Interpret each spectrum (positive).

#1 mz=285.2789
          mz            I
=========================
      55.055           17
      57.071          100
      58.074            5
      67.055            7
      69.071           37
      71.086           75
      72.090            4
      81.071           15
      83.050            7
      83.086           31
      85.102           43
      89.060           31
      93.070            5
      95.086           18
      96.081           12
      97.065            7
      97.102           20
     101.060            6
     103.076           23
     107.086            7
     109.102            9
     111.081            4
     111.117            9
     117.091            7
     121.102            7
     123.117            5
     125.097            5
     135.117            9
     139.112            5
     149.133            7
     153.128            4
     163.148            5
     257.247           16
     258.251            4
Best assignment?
Fragments with one fitting formula: 117.091 C6H13O2+, 111.117 C8H15+, 103.076 C5H11O2+, 101.060 C5H9O2+, 97.102 C7H13+, 89.060 C4H9O2+, 85.102 C6H13+, 83.086 C6H11+, 83.050 C5H7O+, 81.071 C6H9+, 71.086 C5H11+, 69.071 C5H9+, 67.055 C5H7+, 57.071 C4H9+, 55.055 C4H7+. Possible markers: 89.060 (polyethylene glycol unit). No formula scored well. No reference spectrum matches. RT 49.5 min.

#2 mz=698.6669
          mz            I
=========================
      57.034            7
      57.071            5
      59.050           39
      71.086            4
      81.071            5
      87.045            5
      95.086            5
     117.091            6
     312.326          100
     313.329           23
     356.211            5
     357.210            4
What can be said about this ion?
Fragments with one fitting formula: 117.091 C6H13O2+, 95.086 C7H11+, 87.045 C4H7O2+, 81.071 C6H9+, 59.050 C3H7O+, 57.034 C3H5O+. No formula scored well. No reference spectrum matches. RT 49.5 min.

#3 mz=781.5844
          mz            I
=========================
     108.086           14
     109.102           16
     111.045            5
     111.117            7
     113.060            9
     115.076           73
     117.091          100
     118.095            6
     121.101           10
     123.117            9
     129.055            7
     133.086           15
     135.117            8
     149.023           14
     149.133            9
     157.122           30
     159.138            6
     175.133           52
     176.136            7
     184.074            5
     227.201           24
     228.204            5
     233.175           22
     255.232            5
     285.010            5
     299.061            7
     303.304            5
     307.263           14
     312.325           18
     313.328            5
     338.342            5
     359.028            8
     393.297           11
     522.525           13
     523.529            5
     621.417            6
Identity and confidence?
Fragments with one fitting formula: 149.133 C11H17+, 135.117 C10H15+, 123.117 C9H15+, 121.101 C9H13+, 117.091 C6H13O2+, 115.076 C6H11O2+, 113.060 C6H9O2+, 111.117 C8H15+, 109.102 C8H13+. No formula scored well. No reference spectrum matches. RT 49.5 min.

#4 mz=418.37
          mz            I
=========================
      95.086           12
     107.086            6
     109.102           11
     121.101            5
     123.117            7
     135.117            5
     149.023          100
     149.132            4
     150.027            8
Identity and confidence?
Fragments with one fitting formula: 135.117 C10H15+, 123.117 C9H15+, 109.102 C8H13+, 107.086 C8H11+, 95.086 C7H11+. No formula scored well. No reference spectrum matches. RT 49.5 min.

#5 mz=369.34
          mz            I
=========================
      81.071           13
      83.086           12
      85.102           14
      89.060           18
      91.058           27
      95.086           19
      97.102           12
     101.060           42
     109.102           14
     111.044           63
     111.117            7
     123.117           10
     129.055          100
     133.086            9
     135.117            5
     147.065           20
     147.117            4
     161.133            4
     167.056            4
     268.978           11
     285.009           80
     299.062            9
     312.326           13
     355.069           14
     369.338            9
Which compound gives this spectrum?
Fragments with one fitting formula: 123.117 C9H15+, 111.117 C8H15+, 111.044 C6H7O2+, 109.102 C8H13+, 101.060 C5H9O2+, 97.102 C7H13+, 95.086 C7H11+, 89.060 C4H9O2+, 85.102 C6H13+, 83.086 C6H11+, 81.071 C6H9+. Possible markers: 89.060 (polyethylene glycol unit). No formula scored well. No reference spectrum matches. RT 49.5 min.

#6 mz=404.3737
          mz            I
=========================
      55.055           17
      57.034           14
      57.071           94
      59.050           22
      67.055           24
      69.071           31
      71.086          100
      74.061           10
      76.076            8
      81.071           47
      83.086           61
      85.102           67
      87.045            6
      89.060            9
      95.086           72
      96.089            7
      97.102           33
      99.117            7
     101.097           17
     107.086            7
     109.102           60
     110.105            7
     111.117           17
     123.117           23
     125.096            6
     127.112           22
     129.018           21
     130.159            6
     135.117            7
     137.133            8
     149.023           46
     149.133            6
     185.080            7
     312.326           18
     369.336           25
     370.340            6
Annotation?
Fragments with one fitting formula: 149.133 C11H17+, 137.133 C10H17+, 135.117 C10H15+, 130.159 C8H20N+, 125.096 C8H13O+, 123.117 C9H15+, 111.117 C8H15+, 109.102 C8H13+, 107.086 C8H11+, 101.097 C6H13O+, 99.117 C7H15+, 97.102 C7H13+, 95.086 C7H11+, 89.060 C4H9O2+, 87.045 C4H7O2+, 85.102 C6H13+, 83.086 C6H11+, 81.071 C6H9+, 76.076 C3H10NO+, 74.061 C3H8NO+, 71.086 C5H11+, 69.071 C5H9+, 67.055 C5H7+, 59.050 C3H7O+, 57.071 C4H9+, 57.034 C3H5O+, 55.055 C4H7+. No formula scored well. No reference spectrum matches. RT 49.5 min.

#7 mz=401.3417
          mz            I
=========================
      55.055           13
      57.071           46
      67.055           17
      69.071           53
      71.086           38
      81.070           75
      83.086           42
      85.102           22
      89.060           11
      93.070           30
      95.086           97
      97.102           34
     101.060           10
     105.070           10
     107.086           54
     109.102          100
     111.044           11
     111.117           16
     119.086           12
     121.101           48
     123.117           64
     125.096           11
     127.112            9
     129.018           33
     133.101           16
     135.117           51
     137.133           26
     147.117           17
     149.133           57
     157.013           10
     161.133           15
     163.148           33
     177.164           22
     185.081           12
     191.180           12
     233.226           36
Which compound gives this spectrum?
Fragments with one fitting formula: 161.133 C12H17+, 149.133 C11H17+, 147.117 C11H15+, 137.133 C10H17+, 135.117 C10H15+, 123.117 C9H15+, 121.101 C9H13+, 119.086 C9H11+, 111.117 C8H15+, 111.044 C6H7O2+, 109.102 C8H13+, 107.086 C8H11+, 105.070 C8H9+, 101.060 C5H9O2+, 97.102 C7H13+, 95.086 C7H11+, 93.070 C7H9+, 89.060 C4H9O2+, 85.102 C6H13+, 83.086 C6H11+, 81.070 C6H9+, 71.086 C5H11+, 69.071 C5H9+, 67.055 C5H7+, 57.071 C4H9+, 55.055 C4H7+. No formula scored well. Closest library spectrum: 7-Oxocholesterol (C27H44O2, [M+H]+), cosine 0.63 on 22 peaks; too weak to name it. RT 49.5 min.

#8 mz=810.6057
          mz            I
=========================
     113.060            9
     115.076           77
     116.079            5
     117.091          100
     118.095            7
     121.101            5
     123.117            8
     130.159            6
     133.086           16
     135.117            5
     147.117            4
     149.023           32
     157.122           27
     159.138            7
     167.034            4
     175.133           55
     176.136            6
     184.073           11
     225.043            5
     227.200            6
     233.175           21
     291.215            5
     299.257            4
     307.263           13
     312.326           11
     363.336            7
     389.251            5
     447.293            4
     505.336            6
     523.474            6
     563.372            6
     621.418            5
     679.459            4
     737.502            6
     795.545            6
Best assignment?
Fragments with one fitting formula: 130.159 C8H20N+, 123.117 C9H15+, 121.101 C9H13+, 117.091 C6H13O2+, 115.076 C6H11O2+, 113.060 C6H9O2+. No formula scored well. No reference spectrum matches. RT 49.5 min.

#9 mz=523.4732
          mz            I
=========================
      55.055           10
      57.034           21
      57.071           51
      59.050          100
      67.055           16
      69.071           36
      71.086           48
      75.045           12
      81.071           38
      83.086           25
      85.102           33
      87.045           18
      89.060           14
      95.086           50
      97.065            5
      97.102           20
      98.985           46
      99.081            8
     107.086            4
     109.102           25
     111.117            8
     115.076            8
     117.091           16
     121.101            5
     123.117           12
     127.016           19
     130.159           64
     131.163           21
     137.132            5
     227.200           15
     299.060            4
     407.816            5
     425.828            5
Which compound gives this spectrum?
Fragments with one fitting formula: 130.159 C8H20N+, 123.117 C9H15+, 115.076 C6H11O2+, 111.117 C8H15+, 109.102 C8H13+, 99.081 C6H11O+, 97.102 C7H13+, 97.065 C6H9O+, 95.086 C7H11+, 89.060 C4H9O2+, 87.045 C4H7O2+, 85.102 C6H13+, 83.086 C6H11+, 81.071 C6H9+, 75.045 C3H7O2+, 71.086 C5H11+, 69.071 C5H9+, 67.055 C5H7+, 59.050 C3H7O+, 57.071 C4H9+, 57.034 C3H5O+, 55.055 C4H7+. No formula scored well. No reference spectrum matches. RT 49.6 min.

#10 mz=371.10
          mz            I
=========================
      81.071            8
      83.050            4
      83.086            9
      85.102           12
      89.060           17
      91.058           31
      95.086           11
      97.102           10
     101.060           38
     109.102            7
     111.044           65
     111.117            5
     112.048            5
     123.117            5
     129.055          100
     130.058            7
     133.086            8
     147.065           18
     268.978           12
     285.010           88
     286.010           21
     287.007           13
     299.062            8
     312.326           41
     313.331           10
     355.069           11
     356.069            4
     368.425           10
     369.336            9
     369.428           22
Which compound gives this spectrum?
Fragments with one fitting formula: 111.117 C8H15+, 111.044 C6H7O2+, 109.102 C8H13+, 101.060 C5H9O2+, 97.102 C7H13+, 95.086 C7H11+, 89.060 C4H9O2+, 85.102 C6H13+, 83.086 C6H11+, 81.071 C6H9+. Possible markers: 89.060 (polyethylene glycol unit). No formula scored well. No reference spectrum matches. RT 49.6 min.

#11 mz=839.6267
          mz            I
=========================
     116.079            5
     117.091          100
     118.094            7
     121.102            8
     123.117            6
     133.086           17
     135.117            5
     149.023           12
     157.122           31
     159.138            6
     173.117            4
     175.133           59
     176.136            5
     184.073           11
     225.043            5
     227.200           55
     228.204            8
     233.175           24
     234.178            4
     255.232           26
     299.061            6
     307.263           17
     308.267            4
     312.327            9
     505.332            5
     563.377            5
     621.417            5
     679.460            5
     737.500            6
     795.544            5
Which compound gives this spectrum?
Fragments with one fitting formula: 135.117 C10H15+, 123.117 C9H15+, 121.102 C9H13+, 117.091 C6H13O2+. No formula scored well. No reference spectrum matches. RT 49.6 min.

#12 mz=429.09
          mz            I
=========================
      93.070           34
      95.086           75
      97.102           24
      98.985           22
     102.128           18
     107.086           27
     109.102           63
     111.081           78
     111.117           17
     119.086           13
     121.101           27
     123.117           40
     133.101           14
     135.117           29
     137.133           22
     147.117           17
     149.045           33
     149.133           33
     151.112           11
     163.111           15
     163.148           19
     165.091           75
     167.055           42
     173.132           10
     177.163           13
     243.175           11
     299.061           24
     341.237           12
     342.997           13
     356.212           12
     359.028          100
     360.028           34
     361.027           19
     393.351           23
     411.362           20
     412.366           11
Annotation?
Fragments with one fitting formula: 149.133 C11H17+, 137.133 C10H17+, 135.117 C10H15+, 123.117 C9H15+, 121.101 C9H13+, 119.086 C9H11+, 111.117 C8H15+, 111.081 C7H11O+, 109.102 C8H13+, 107.086 C8H11+, 102.128 C6H16N+, 97.102 C7H13+, 95.086 C7H11+, 93.070 C7H9+. No formula scored well. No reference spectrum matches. RT 49.7 min.

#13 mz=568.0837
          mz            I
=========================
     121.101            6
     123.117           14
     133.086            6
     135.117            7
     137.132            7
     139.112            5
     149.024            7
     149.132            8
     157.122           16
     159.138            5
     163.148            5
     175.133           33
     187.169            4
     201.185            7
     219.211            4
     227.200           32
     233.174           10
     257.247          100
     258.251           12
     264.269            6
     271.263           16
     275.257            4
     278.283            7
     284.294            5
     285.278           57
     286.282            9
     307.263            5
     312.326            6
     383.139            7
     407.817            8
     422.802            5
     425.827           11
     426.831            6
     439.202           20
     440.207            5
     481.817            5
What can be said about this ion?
Fragments with one fitting formula: 163.148 C12H19+, 149.132 C11H17+, 135.117 C10H15+, 123.117 C9H15+, 121.101 C9H13+. No formula scored well. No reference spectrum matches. RT 49.7 min.

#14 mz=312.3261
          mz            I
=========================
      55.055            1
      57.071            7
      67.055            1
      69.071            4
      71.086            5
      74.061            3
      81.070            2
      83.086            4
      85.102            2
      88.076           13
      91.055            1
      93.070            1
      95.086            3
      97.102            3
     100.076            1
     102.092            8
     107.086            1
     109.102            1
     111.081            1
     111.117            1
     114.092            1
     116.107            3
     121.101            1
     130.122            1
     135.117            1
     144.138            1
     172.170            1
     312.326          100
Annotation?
Fragments with one fitting formula: 111.117 C8H15+, 109.102 C8H13+, 107.086 C8H11+, 102.092 C5H12NO+, 100.076 C5H10NO+, 97.102 C7H13+, 95.086 C7H11+, 93.070 C7H9+, 91.055 C7H7+, 88.076 C4H10NO+, 85.102 C6H13+, 83.086 C6H11+, 81.070 C6H9+, 74.061 C3H8NO+, 71.086 C5H11+, 69.071 C5H9+, 67.055 C5H7+, 57.071 C4H9+, 55.055 C4H7+. No formula scored well. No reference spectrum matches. RT 49.7 min.

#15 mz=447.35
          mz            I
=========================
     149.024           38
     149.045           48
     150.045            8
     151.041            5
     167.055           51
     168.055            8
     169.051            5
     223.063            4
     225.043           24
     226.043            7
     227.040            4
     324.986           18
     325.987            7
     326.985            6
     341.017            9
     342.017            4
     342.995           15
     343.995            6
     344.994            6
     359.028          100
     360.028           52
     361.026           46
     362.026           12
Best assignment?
Reads as siloxane background ion. Estimated probability 0.95. RT 49.7 min.

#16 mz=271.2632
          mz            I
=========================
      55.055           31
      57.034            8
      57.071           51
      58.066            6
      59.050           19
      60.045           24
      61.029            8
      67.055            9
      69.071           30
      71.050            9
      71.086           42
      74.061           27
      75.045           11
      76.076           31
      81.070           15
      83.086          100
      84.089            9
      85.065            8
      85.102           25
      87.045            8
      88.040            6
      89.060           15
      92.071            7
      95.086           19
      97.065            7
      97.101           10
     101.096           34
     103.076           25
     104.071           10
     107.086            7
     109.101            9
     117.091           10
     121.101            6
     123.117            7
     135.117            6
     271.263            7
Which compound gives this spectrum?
Fragments with one fitting formula: 103.076 C5H11O2+, 101.096 C6H13O+, 97.101 C7H13+, 89.060 C4H9O2+, 87.045 C4H7O2+, 85.102 C6H13+, 85.065 C5H9O+, 83.086 C6H11+, 75.045 C3H7O2+, 71.086 C5H11+, 71.050 C4H7O+, 69.071 C5H9+, 67.055 C5H7+, 61.029 C2H5O2+, 60.045 C2H6NO+, 59.050 C3H7O+, 58.066 C3H8N+, 57.071 C4H9+, 57.034 C3H5O+, 55.055 C4H7+. Possible markers: 89.060 (polyethylene glycol unit). No formula scored well. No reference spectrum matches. RT 49.7 min.

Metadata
Sample origin: Theonella swinhoei
MS platform: Q Exactive
Preparation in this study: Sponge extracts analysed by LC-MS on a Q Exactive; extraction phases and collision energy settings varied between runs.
Dataset: Theonella swinhoei (white chemotype)
